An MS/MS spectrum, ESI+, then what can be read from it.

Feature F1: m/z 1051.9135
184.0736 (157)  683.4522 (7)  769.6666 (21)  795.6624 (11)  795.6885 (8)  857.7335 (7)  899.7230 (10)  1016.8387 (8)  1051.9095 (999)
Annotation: Ion formula probably C63H124N2O7P+. Observed at 10.0 min.
Peak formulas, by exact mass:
m/z 184.0736 C5H15NO4P+
m/z 795.6624 C48H92O6P+
m/z 857.7335 C51H102O7P+
m/z 1051.9095 precursor

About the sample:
Source: Homo sapiens
Material: plasma
Method: QTOF positive mode
Project: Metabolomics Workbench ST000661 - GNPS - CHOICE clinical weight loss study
